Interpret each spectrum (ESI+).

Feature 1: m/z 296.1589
strong (>30%): 296.1596 [C14H22N3O4+ precursor]
medium (5-30%): 232.9284 84.0810 [C5H10N+] 250.9387 162.1027 [C9H12N3+ (C5H10O4 lost)] 126.0221 86.0965 [C5H12N+] 260.0957 164.0708 [C9H10NO2+ (C5H12N2O2 lost)] 70.0656 [C4H8N+]
weak (<5%): 120.0811 [C8H10N+ (C6H12N2O4 lost)] 123.0554 [C6H7N2O+ (C8H15NO3 lost)] 67.0546 [C5H7+] 72.0812 [C4H10N+] 81.0700 [C6H9+] 84.9597 204.9329 234.0764 107.0856 [C8H11+ (C6H11N3O4 lost)] 85.0283 [C4H5O2+] 192.1501 [C11H18N3+ (C3H4O4 lost)] 55.0548 [C4H7+]
What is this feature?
Best ion formula, uncertain: C14H22N3O4+. A better scan would help confirm this. RT = 1.9 min.
Structure candidates for C14H18N2O4 [M+NH4]+, most likely first: tyrosyl-proline, NC(Cc1ccc(O)cc1)C(=O)N1CCCC1C(=O)O: 12%; prolyltyrosine, O=C(O)C(Cc1ccc(O)cc1)NC(=O)C1CCCN1: 4%; something else: 84%

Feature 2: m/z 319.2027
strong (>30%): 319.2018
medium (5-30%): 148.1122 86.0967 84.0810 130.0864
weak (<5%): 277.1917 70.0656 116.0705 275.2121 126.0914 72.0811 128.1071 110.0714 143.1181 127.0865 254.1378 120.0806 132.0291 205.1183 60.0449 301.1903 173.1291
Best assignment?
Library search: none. Ranked ion formulas (unconfirmed): C18H27N2O3+ (87% of fragment height). The first would be C18H26N2O3 as [M+H]+. Assuming C18H27N2O3+: peaks explained: 301.1903 C18H25N2O2+, 277.1917 C16H25N2O2+, 275.2121 C17H27N2O+, 173.1291 C8H17N2O2+, 148.1122 C10H14N+, 143.1181 C7H15N2O+, 130.0864 C6H12NO2+, 128.1071 C7H14NO+, 127.0865 C6H11N2O+, 126.0914 C7H12NO+, 120.0806 C8H10N+, 116.0705 C5H10NO2+, 86.0967 C5H12N+, 84.0810 C5H10N+, 72.0811 C4H10N+, 70.0656 C4H8N+, 60.0449 C2H6NO+. Mass differences fit C2H2O to 277.1917, CO2 to 275.2121. RT = 1.9 min

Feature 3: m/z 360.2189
strong (>30%): 86.0966 [C5H12N+] 118.0864 [C5H12NO2+] 72.0812 [C4H10N+] 197.1287 215.1393
medium (5-30%): 84.0446 [C4H6NO+] 225.1240 102.0550 [C4H8NO2+] 70.0654 [C4H8N+] 243.1340 84.0811 [C5H10N+] 129.0658 141.0661 231.1706 163.0756 [C10H11O2+ (C11H19NO2 lost)] 116.0706 [C5H10NO2+] 216.1430 87.1001 129.1024 119.0899
weak (<5%): 132.1028 [C6H14NO2+] 183.1130
Identity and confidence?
Best ion formula, uncertain: C21H30NO4+. This spectrum alone may not be enough to confirm it. RT = 1.9 min

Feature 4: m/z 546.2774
strong (>30%): 72.0812 [C4H10N+] 259.0933 [C10H15N2O6+]
medium (5-30%): 231.0980 [C9H15N2O5+] 86.0965 [C5H12N+] 241.0826 [C10H13N2O5+] 189.1239 [C8H17N2O3+] 340.1508 [C15H22N3O6+] 70.0656 [C4H8N+] 143.1182 [C7H15N2O+] 84.0446 [C4H6NO+] 102.0553 [C4H8NO2+] 171.1131 [C8H15N2O2+] 84.0810 [C5H10N+] 312.1554 [C14H22N3O5+] 129.1020 [C6H13N2O+] 358.1614 [C15H24N3O7+ (C8H16N2O3 lost)] 213.0861 118.0862 [C5H12NO2+] 116.0704 [C5H10NO2+] 110.0715 [C5H8N3+] 156.0764 [C6H10N3O2+] 195.0761 [C9H11N2O3+]
Annotation?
Likely formula C23H39N5O10 ([M+H]+, ion C23H40N5O10+). A better scan would help confirm this. RT = 1.9 min

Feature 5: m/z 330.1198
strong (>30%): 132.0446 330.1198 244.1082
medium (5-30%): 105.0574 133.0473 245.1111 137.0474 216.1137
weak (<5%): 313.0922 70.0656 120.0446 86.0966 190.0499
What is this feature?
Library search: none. No formula scored well. RT = 1.9 min

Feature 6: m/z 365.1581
strong (>30%): 348.1307 [C15H18N5O5+ (NH3 lost)] 330.1196 [C15H16N5O4+ (H2O + NH3 lost)]
medium (5-30%): 349.1337 331.1229 132.0445 [C8H6NO+] 244.1084 [C13H14N3O2+ (C2H7N3O3 lost)] 70.0655 [C4H8N+] 86.0965 [C5H12N+]
weak (<5%): 84.0810 72.0812 321.1803
Which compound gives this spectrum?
Best ion formula, uncertain: C15H21N6O5+. RT = 1.9 min

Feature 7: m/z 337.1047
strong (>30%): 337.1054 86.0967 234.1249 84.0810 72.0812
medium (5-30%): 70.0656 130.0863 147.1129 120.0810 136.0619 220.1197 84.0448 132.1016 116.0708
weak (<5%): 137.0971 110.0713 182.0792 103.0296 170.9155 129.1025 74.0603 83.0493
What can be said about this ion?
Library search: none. No formula scored well. Fragments with one fitting formula: 147.1129 C6H15N2O2+, 137.0971 C9H13O+, 129.1025 C6H13N2O+, 120.0810 C8H10N+, 116.0708 C5H10NO2+, 86.0967 C5H12N+, 84.0810 C5H10N+, 84.0448 C4H6NO+, 74.0603 C3H8NO+, 72.0812 C4H10N+, 70.0656 C4H8N+. Commonly read as 120.0810 (phenylalanine immonium), 86.0967 (leucine or isoleucine immonium), 84.0810 (lysine or pipecolate immonium), though other structures fit. RT = 1.8 min

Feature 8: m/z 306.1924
strong (>30%): 306.1909 [C14H28NO6+ precursor] 246.1704 [C12H24NO4+ (C2H4O2 lost)] 228.1598 [C12H22NO3+ (C2H6O3 lost)] 144.0657 [C6H10NO3+ (C8H18O3 lost)]
medium (5-30%): 70.0655 [C4H8N+] 210.1493 [C12H20NO2+ (C2H8O4 lost)] 252.1599 [C14H22NO3+ (3 H2O lost)] 84.0810 [C5H10N+] 270.1703 [C14H24NO4+ (2 H2O lost)] 132.0656 [C5H10NO3+ (C9H18O3 lost)] 160.0975 [C7H14NO3+ (C7H14O3 lost)] 62.0606 [C2H8NO+] 288.1801 [C14H26NO5+ (H2O lost)] 247.1733 98.0599 [C5H8NO+] 229.1631 97.0650 [C6H9O+] 86.0965 [C5H12N+] 112.0870
weak (<5%): 287.1396 105.0702 [C8H9+] 269.1887
Best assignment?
Likely formula C14H27NO6 ([M+H]+, ion C14H28NO6+). RT = 1.9 min

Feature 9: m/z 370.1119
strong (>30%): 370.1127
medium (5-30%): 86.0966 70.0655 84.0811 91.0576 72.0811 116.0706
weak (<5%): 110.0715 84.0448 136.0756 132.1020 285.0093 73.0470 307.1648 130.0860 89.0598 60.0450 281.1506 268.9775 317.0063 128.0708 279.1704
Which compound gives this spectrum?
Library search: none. Ranked ion formulas (unconfirmed): C20H20NO4S+ (82% of fragment height). Fragments with one fitting formula: 116.0706 C5H10NO2+, 89.0598 C4H9O2+, 86.0966 C5H12N+, 84.0811 C5H10N+, 84.0448 C4H6NO+, 72.0811 C4H10N+, 70.0655 C4H8N+, 60.0450 C2H6NO+. Commonly read as 86.0966 (leucine or isoleucine immonium), 84.0811 (lysine or pipecolate immonium), 70.0655 (proline immonium), though other structures fit. RT = 1.9 min

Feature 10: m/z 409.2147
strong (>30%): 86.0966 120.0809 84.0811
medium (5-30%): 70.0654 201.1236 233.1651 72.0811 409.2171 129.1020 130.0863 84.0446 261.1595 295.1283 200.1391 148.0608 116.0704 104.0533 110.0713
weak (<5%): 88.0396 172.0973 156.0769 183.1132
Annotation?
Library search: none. Ranked ion formulas (unconfirmed): C21H33N2O4S+ (90% of fragment height). Fragments with one fitting formula: 120.0809 C8H10N+, 116.0704 C5H10NO2+, 86.0966 C5H12N+, 84.0811 C5H10N+, 84.0446 C4H6NO+, 72.0811 C4H10N+, 70.0654 C4H8N+. Commonly read as 120.0809 (phenylalanine immonium), 86.0966 (leucine or isoleucine immonium), 84.0811 (lysine or pipecolate immonium), though other structures fit. RT = 1.9 min

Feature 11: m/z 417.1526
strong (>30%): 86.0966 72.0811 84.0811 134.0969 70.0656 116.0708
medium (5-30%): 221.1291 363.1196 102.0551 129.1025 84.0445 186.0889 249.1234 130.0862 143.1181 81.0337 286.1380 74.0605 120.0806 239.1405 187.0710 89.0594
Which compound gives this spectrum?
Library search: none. Ranked ion formulas (unconfirmed): C17H25N2O10+ (100% of fragment height). Mass differences fit 3 H2O to 363.1196. Fragments with one fitting formula: 134.0969 C9H12N+, 120.0806 C8H10N+, 116.0708 C5H10NO2+, 102.0551 C4H8NO2+, 89.0594 C4H9O2+, 86.0966 C5H12N+, 84.0811 C5H10N+, 84.0445 C4H6NO+, 81.0337 C5H5O+, 74.0605 C3H8NO+, 72.0811 C4H10N+, 70.0656 C4H8N+. Commonly read as 86.0966 (leucine or isoleucine immonium), 84.0811 (lysine or pipecolate immonium), 84.0445 (glutamate or glutamine fragment), though other structures fit. RT = 1.8 min

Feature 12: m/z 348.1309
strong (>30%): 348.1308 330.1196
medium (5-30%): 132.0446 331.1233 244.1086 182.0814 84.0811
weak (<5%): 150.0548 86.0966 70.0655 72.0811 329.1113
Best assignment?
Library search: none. No formula scored well. Mass differences fit H2O to 330.1196. Fragments with one fitting formula: 86.0966 C5H12N+, 84.0811 C5H10N+, 72.0811 C4H10N+, 70.0655 C4H8N+. RT = 1.9 min

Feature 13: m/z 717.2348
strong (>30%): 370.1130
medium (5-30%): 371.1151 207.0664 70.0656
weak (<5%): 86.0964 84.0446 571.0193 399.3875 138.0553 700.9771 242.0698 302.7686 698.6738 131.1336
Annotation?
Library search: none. Ranked ion formulas (unconfirmed): C30H41N2O18+ (73% of fragment height). Fragments with one fitting formula: 70.0656 C4H8N+. RT = 1.9 min

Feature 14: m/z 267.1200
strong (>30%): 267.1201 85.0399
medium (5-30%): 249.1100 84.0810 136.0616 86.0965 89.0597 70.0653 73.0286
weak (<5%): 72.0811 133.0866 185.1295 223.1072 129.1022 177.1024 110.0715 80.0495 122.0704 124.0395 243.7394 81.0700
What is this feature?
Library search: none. Ranked ion formulas (unconfirmed): C10H15N6O3+ (87% of fragment height). The first would be C10H14N6O3 as [M+H]+. Assuming C10H15N6O3+: assigned ions: 249.1100 C10H13N6O2+, 136.0616 C5H6N5+, 133.0866 C6H13O3+, 129.1022 C6H13N2O+, 124.0395 C6H6NO2+, 110.0715 C5H8N3+, 89.0597 C4H9O2+, 86.0965 C5H12N+, 85.0399 C3H5N2O+, 84.0810 C5H10N+, 81.0700 C6H9+, 80.0495 C5H6N+, 73.0286 C3H5O2+, 72.0811 C4H10N+, 70.0653 C4H8N+. Mass differences fit H2O to 249.1100. RT = 1.8 min

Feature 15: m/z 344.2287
strong (>30%): 86.0966 89.0599 [C4H9O2+] 84.0810 133.0861 [C6H13O3+] 72.0812
medium (5-30%): 200.1396 186.1236 163.0754 [C10H11O2+ (C4H23NO6 lost)] 159.1130 327.2010 [C14H31O8+ (NH3 lost)] 105.0338 [C7H5O+] 70.0655 98.0965 130.0865 142.0863 177.1122 [C8H17O4+ (C6H17NO4 lost)] 228.1346 116.0705 183.1131 101.0710 141.1023 129.1023
Best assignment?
Ion formula C14H34NO8+; adduct and structure open. Likely class: Organooxygen compounds. A better scan would help confirm this. RT = 1.8 min

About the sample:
Sample origin: Mus musculus
Instrument: Q Exactive
Run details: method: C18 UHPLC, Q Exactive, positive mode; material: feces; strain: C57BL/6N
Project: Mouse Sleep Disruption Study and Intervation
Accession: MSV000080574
